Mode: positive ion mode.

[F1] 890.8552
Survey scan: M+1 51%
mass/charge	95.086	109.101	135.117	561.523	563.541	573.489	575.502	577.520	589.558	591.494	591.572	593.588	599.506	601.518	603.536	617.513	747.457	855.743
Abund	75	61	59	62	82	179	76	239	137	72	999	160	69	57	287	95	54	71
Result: Likely formula C57H108O5 ([M+NH4]+, ion C57H112NO5+). Confidence 0.90. RT = 14.2 min Collision energy 35.
Annotated peaks: 95.086 C7H11+; 109.101 C8H13+; 561.523 C37H69O3+; 563.541 C37H71O3+; 577.520 C37H69O4+; 591.572 C39H75O3+; 593.588 C39H77O3+

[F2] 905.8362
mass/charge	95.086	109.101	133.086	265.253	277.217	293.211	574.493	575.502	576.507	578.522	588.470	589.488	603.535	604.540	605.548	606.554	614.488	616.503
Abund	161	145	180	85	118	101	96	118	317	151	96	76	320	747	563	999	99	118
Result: Composition C57H110NO6+; not identified further. What was isolated is the M+1 isotope of that ion. The spectrum may be mixed. RT = 14.1 min Collision energy 35.

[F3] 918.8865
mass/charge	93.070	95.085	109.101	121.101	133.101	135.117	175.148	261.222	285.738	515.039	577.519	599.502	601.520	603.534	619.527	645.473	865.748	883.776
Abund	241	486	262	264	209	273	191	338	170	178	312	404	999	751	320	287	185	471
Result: Best ion formula, uncertain: C59H116NO5+. Much of the strong signal is not assigned to this ion. RT = 14.2 min Collision energy 35.

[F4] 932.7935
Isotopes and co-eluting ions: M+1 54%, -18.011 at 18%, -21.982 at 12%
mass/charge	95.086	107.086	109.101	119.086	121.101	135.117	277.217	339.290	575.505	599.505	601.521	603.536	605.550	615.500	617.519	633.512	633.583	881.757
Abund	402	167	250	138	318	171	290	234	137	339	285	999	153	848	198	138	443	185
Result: Likely formula C57H102O8 ([M+NH4]+, ion C57H106NO8+). Confidence 0.92. RT = 14.1 min Collision energy 35.
Annotated peaks: 95.086 C7H11+; 107.086 C8H11+; 109.101 C8H13+; 119.086 C9H11+; 277.217 C18H29O2+; 339.290 C21H39O3+; 575.505 C37H67O4+; 599.505 C39H67O4+; 601.521 C39H69O4+; 603.536 C39H71O4+; 605.550 C39H73O4+; 615.500 C39H67O5+; 633.583 C41H77O4+

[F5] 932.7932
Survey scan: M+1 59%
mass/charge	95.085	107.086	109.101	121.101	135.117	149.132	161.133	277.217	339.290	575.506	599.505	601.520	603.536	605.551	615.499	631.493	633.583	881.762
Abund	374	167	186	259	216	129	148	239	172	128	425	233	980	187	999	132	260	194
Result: Likely formula C57H102O8 ([M+NH4]+, ion C57H106NO8+). Likely class: Glycerolipids. Confidence 0.93. RT = 14.2 min Collision energy 35.
Annotated peaks: 95.085 C7H11+; 107.086 C8H11+; 109.101 C8H13+; 149.132 C11H17+; 161.133 C12H17+; 277.217 C18H29O2+; 339.290 C21H39O3+; 575.506 C37H67O4+; 599.505 C39H67O4+; 601.520 C39H69O4+; 603.536 C39H71O4+; 605.551 C39H73O4+; 615.499 C39H67O5+; 631.493 C39H67O6+; 633.583 C41H77O4+

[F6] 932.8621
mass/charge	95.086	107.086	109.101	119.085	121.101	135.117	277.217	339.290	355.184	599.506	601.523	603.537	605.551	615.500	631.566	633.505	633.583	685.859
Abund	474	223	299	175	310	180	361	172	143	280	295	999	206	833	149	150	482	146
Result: Best ion formula, uncertain: C59H112NO6+. The spectrum may be mixed. RT = 14.2 min Collision energy 35.

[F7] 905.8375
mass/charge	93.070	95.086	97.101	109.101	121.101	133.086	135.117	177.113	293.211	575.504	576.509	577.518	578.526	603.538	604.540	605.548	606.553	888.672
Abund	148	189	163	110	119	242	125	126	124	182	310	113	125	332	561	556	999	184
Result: Composition C57H110NO6+; not identified further. What was isolated is the M+1 isotope of that ion. The spectrum may be mixed. RT = 14.2 min Collision energy 35.

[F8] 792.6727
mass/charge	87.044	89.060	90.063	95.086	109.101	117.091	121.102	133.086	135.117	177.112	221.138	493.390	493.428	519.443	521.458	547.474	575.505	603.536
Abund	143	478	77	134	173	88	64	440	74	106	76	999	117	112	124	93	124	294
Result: Best ion formula, uncertain: C48H90NO7+. The spectrum may be mixed. RT = 14.2 min Collision energy 35.
Annotated peaks: 87.044 C4H7O2+; 95.086 C7H11+; 109.101 C8H13+; 117.091 C6H13O2+; 493.390 C30H53O5+; 519.443 C33H59O4+; 521.458 C33H61O4+; 547.474 C35H63O4+; 575.505 C37H67O4+; 603.536 C39H71O4+

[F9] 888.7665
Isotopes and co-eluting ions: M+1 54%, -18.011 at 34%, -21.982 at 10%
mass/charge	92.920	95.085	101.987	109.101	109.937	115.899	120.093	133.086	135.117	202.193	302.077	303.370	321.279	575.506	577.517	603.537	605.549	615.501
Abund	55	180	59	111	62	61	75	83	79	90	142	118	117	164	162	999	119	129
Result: Best ion formula, uncertain: C55H102NO7+. RT = 14.1 min Collision energy 35.
Annotated peaks: 95.085 C7H11+; 109.101 C8H13+; 321.279 C21H37O2+; 575.506 C37H67O4+; 577.517 C37H69O4+; 603.537 C39H71O4+; 605.549 C39H73O4+; 615.501 C39H67O5+

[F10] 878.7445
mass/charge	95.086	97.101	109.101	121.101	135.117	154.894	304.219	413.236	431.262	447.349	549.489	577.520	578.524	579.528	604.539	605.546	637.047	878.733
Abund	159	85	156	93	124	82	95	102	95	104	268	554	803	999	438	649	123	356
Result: Fragments with one fitting formula: 109.101 C8H13+, 97.101 C7H13+, 95.086 C7H11+. The spectrum may be mixed. RT = 14.1 min Collision energy 35.

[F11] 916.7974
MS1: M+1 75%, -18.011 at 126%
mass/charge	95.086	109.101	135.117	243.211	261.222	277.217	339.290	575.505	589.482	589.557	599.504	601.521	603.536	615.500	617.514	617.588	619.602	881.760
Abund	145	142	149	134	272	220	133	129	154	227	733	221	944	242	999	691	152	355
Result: Likely formula C57H102O7 ([M+NH4]+, ion C57H106NO7+). Confidence 0.91. RT = 14.1 min Collision energy 35.
Annotated peaks: 95.086 C7H11+; 109.101 C8H13+; 243.211 C18H27+; 261.222 C18H29O+; 277.217 C18H29O2+; 339.290 C21H39O3+; 575.505 C37H67O4+; 589.482 C37H65O5+; 589.557 C39H73O3+; 599.504 C39H67O4+; 601.521 C39H69O4+; 603.536 C39H71O4+; 615.500 C39H67O5+; 617.514 C39H69O5+; 617.588 C41H77O3+; 619.602 C41H79O3+; 881.760 C57H101O6+ loss of H2O + NH3

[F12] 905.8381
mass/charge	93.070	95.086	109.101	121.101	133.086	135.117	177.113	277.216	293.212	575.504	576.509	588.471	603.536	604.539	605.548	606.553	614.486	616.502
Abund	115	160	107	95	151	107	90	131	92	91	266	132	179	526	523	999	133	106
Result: Composition C57H110NO6+; not identified further. What was isolated is the M+1 isotope of that ion. The spectrum may be mixed. RT = 14.1 min Collision energy 35.

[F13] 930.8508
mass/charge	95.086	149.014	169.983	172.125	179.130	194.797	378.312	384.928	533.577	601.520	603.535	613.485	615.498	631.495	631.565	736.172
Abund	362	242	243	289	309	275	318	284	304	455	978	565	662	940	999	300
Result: Composition C59H112NO6+; not identified further. The spectrum may be mixed. RT = 14.1 min Collision energy 35.

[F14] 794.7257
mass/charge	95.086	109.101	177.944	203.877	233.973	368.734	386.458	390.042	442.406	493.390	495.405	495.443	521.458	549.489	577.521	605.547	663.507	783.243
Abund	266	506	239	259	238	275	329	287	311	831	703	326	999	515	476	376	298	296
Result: Best ion formula, uncertain: C49H96NO6+. Confidence 0.80. The spectrum may be mixed. RT = 14.1 min Collision energy 35.
Annotated peaks: 95.086 C7H11+; 109.101 C8H13+; 495.405 C30H55O5+; 495.443 C31H59O4+; 521.458 C33H61O4+; 549.489 C35H65O4+; 577.521 C37H69O4+

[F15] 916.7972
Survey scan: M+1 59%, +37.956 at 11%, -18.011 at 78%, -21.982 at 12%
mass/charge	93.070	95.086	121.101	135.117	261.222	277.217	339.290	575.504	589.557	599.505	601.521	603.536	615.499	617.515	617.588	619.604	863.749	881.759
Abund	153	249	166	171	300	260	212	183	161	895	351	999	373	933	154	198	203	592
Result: Best ion formula, uncertain: C57H106NO7+. RT = 14.1 min Collision energy 35.
Annotated peaks: 93.070 C7H9+; 95.086 C7H11+; 261.222 C18H29O+; 277.217 C18H29O2+; 339.290 C21H39O3+; 575.504 C37H67O4+; 589.557 C39H73O3+; 599.505 C39H67O4+; 601.521 C39H69O4+; 603.536 C39H71O4+; 615.499 C39H67O5+; 617.515 C39H69O5+; 617.588 C41H77O3+; 619.604 C41H79O3+; 863.749 C57H99O5+ loss of 2 H2O + NH3; 881.759 C57H101O6+ loss of H2O + NH3

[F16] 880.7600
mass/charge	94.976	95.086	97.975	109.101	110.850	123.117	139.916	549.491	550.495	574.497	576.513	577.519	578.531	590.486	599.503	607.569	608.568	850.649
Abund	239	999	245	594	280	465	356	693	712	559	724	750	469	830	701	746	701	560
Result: Fragments with one fitting formula: 123.117 C9H15+, 109.101 C8H13+, 95.086 C7H11+. The spectrum may be mixed. RT = 14.1 min Collision energy 35.

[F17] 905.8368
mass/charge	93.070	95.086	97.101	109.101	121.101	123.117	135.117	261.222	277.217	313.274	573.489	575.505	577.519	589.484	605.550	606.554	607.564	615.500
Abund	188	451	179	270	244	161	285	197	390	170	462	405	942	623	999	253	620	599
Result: Best ion formula, uncertain: C57H110NO6+. The spectrum may be mixed. RT = 14.2 min Collision energy 35.

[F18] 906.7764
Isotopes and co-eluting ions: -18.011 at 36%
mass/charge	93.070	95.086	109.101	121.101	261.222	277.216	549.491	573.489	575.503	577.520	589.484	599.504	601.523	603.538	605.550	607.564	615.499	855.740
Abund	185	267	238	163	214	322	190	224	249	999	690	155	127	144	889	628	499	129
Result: Best ion formula, uncertain: C55H104NO8+. RT = 14.1 min Collision energy 35.
Annotated peaks: 93.070 C7H9+; 95.086 C7H11+; 109.101 C8H13+; 261.222 C18H29O+; 277.216 C18H29O2+; 573.489 C37H65O4+; 575.503 C37H67O4+; 577.520 C37H69O4+; 589.484 C37H65O5+; 603.538 C39H71O4+; 605.550 C39H73O4+; 607.564 C39H75O4+

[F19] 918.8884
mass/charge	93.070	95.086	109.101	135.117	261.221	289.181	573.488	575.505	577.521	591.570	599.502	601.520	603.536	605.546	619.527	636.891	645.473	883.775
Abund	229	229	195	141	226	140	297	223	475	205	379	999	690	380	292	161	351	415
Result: Best ion formula, uncertain: C59H116NO5+. Much of the strong signal is not assigned to this ion. The spectrum may be mixed. RT = 14.1 min Collision energy 35.

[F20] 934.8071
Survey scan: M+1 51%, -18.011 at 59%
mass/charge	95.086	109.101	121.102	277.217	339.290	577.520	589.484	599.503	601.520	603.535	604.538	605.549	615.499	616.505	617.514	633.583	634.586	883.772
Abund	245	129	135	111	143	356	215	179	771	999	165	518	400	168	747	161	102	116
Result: Best ion formula, uncertain: C57H108NO8+. RT = 14.2 min Collision energy 35.
Annotated peaks: 95.086 C7H11+; 109.101 C8H13+; 277.217 C18H29O2+; 339.290 C21H39O3+; 577.520 C37H69O4+; 589.484 C37H65O5+; 601.520 C39H69O4+; 603.535 C39H71O4+; 605.549 C39H73O4+; 616.505 C39H68O5+•; 617.514 C39H69O5+; 633.583 C41H77O4+

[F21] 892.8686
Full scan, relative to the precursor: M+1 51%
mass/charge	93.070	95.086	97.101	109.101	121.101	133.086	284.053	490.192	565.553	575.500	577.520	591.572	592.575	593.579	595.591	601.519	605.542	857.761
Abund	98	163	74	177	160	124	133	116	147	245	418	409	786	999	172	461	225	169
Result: Best ion formula, uncertain: C57H114NO5+. A better scan would help confirm this. RT = 14.2 min Collision energy 35.

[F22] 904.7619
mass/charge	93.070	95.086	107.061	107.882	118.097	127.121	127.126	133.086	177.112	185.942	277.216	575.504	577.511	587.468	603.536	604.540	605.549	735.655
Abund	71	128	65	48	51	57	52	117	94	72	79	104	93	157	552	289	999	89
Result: Best ion formula, uncertain: C53H103NNaO8+. Another ion of the same compound would help confirm this. Confidence 0.60. The spectrum may be mixed. RT = 14.1 min Collision energy 35.
Annotated peaks: 93.070 C7H9+; 95.086 C7H11+; 277.216 C18H29O2+; 575.504 C37H67O4+; 603.536 C39H71O4+

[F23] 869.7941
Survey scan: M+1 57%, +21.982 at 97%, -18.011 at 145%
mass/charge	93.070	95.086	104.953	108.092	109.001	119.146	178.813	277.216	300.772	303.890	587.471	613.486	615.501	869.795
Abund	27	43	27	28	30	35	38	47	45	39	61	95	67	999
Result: Composition C55H106NaO5+; not identified further. Another ion of the same compound would help confirm this. RT = 14.2 min Collision energy 35.

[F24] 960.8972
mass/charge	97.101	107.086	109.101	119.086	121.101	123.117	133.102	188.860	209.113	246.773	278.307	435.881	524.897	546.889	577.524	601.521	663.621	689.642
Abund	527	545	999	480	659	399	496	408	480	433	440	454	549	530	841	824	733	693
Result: Likely formula C61H114O6 ([M+NH4]+, ion C61H118NO6+). RT = 14.2 min Collision energy 35.

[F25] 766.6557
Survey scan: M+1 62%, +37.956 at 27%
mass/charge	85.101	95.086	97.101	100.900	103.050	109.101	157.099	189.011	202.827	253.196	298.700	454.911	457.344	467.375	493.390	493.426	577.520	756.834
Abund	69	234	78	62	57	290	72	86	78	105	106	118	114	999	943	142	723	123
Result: Best ion formula, uncertain: C46H88NO7+. RT = 14.2 min Collision energy 35.
Annotated peaks: 85.101 C6H13+; 95.086 C7H11+; 97.101 C7H13+; 109.101 C8H13+; 467.375 C28H51O5+; 493.390 C30H53O5+; 493.426 C31H57O4+; 577.520 C37H69O4+

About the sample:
Organism or sample type: Homo sapiens
Instrument: Obitrap ID-X Tribrid
Sample: decomposition stage: Fresh; material: tibial bone; time: 2-10 days (fresh, pre-placement); clinical group: deceased body donor; method: reversed-phase C18, positive ESI, lipidomics
Data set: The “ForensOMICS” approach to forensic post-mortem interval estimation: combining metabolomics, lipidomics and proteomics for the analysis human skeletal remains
